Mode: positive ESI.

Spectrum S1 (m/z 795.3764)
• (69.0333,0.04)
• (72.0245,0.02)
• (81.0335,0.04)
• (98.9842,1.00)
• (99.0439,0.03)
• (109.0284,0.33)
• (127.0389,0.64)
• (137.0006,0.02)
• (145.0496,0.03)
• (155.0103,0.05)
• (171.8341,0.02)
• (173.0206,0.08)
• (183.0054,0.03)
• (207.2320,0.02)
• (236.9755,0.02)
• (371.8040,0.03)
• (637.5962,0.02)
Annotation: Ion formula probably C33H64O19P+. Confidence 0.54.
Fragment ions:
  98.9842: H4O4P+
  109.0284: C6H5O2+
  127.0389: C6H7O3+
  155.0103: C3H8O5P+
  173.0206: C3H10O6P+

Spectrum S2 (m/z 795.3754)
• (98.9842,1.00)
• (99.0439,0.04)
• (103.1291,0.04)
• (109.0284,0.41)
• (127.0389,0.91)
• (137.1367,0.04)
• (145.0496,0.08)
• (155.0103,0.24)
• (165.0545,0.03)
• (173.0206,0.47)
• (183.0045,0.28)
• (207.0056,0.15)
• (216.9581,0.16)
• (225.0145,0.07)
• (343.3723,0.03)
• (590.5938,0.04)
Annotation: Ion formula probably C33H64O19P+. Confidence 0.54.
Fragment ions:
  98.9842: H4O4P+
  99.0439: C5H7O2+
  109.0284: C6H5O2+
  127.0389: C6H7O3+
  145.0496: C6H9O4+
  155.0103: C3H8O5P+
  173.0206: C3H10O6P+
  183.0045: C4H8O6P+
  207.0056: C6H8O6P+

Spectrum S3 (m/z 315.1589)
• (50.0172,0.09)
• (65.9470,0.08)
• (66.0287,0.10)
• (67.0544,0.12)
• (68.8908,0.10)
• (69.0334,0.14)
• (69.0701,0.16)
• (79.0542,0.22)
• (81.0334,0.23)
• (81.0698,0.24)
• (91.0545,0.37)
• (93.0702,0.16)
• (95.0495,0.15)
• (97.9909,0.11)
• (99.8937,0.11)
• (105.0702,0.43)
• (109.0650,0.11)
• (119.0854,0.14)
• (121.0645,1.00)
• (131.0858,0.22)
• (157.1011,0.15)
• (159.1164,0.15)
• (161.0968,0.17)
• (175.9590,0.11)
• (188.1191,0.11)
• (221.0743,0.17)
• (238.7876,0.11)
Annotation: C19H23O4+; most likely C19H22O4 as [M+H]+. No structure assigned. Confidence 0.84.
Ranked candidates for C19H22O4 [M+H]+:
  CC12CCC3C(=O)OC(c4ccoc4)CC3(C)C1CC=CC2=O (0.44)
  CC1=C2CCC(C)C3(COC(c4ccoc4)C3=O)C2CC(=O)C1 (0.16)
  Dehydrocrotonin, CC1=CC(=O)CC2C1CCC(C)C21CC(c2ccoc2)OC1=O (0.10)
  CC1CCC2=C(C=O)CCCC2C12CC(c1ccoc1)OC2=O (0.06)
  none of these (0.24)
Fragment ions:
  67.0544: C5H7+
  69.0334: C4H5O+
  69.0701: C5H9+
  79.0542: C6H7+
  81.0334: C5H5O+
  81.0698: C6H9+
  91.0545: C7H7+
  93.0702: C7H9+
  95.0495: C6H7O+
  105.0702: C8H9+
  109.0650: C7H9O+
  119.0854: C9H11+ (C10H12O4 lost)
  121.0645: C8H9O+ (C11H14O3 lost)
  131.0858: C10H11+ (C9H12O4 lost)
  157.1011: C12H13+ (C7H10O4 lost)
  159.1164: C12H15+ (C7H8O4 lost)
  161.0968: C11H13O+ (C8H10O3 lost)
  188.1191: C13H16O+•

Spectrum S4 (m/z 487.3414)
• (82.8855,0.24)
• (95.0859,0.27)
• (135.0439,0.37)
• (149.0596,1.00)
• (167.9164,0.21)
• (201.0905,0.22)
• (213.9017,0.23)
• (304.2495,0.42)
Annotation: Ion formula probably C30H47O5+. This scan alone may not settle the call. Confidence 0.78.
Ranked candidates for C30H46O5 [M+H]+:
  C=C(C=CC=C(CO)C1CCC2(C(CCCO)C(=C(C)C=O)CCC2(C)O)C1O)CCC=C(C)C (0.08)
  rhabdastrellin B, CC(C=CC(O)C(C)(C)O)=CC=CC(C)=C1C(=O)CC2C1(C)CCC1C(C)(CO)C(O)CCC21C (0.03)
  CC(C)=CCCC(C)=CC1C=C(CO)C2CCC3(C(CCCO)C(=C(C)C=O)CCC3(C)O)C2O1 (0.03)
  none of these (0.86)
Fragment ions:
  95.0859: C7H11+
  135.0439: C8H7O2+
  149.0596: C9H9O2+
  201.0905: C13H13O2+

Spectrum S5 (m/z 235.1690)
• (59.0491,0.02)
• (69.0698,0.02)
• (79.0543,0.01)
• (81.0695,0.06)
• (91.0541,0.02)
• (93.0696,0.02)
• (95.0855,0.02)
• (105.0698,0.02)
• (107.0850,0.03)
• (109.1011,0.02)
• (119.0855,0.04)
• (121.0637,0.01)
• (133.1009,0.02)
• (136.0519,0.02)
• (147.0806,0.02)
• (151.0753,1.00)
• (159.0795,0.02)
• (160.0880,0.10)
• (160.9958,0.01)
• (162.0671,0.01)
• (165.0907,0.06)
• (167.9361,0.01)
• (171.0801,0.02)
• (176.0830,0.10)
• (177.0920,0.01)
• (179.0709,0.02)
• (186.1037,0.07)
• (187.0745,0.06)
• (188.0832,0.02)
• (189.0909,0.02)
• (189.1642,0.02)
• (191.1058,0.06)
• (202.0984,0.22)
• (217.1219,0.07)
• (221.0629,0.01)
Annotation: C15H23O2+; most likely C15H22O2 as [M+H]+. No structure assigned. Confidence 0.84.
Fragment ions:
  81.0695: C6H9+ (C9H14O2 lost)
  119.0855: C9H11+ (C6H12O2 lost)
  151.0753: C9H11O2+ (C6H12 lost)
  165.0907: C10H13O2+ (C5H10 lost)
  191.1058: C12H15O2+ (C3H8 lost)

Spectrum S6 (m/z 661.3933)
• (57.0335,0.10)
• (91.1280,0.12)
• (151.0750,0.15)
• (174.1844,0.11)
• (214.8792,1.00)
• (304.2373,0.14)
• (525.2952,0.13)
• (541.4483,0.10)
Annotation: Ion formula C37H57O10+; adduct and structure open. This scan alone may not settle the call. Some main peaks are unassigned, so the spectrum may be mixed.

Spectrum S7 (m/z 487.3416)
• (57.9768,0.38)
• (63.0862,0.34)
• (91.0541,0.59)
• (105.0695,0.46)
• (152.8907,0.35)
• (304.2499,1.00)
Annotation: Ion formula probably C30H47O5+. This scan alone may not settle the call. Some main peaks are unassigned, so the spectrum may be mixed.

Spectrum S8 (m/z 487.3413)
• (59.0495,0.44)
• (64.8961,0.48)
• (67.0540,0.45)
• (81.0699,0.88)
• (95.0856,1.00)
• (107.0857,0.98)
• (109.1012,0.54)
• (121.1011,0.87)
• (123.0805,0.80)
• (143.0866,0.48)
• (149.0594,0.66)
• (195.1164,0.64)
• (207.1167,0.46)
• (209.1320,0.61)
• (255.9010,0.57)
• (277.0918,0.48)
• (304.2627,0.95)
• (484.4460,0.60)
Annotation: Ion formula probably C30H47O5+. This scan alone may not settle the call. Confidence 0.78.
Ranked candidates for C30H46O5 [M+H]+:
  C=C(C=CC=C(CO)C1CCC2(C(CCCO)C(=C(C)C=O)CCC2(C)O)C1O)CCC=C(C)C (0.08)
  rhabdastrellin B, CC(C=CC(O)C(C)(C)O)=CC=CC(C)=C1C(=O)CC2C1(C)CCC1C(C)(CO)C(O)CCC21C (0.03)
  CC(C)=CCCC(C)=CC1C=C(CO)C2CCC3(C(CCCO)C(=C(C)C=O)CCC3(C)O)C2O1 (0.03)
  none of these (0.86)
Fragment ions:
  59.0495: C3H7O+
  67.0540: C5H7+
  81.0699: C6H9+
  95.0856: C7H11+
  107.0857: C8H11+
  109.1012: C8H13+
  121.1011: C9H13+
  123.0805: C8H11O+
  149.0594: C9H9O2+
  195.1164: C15H15+
  207.1167: C16H15+
  209.1320: C16H17+
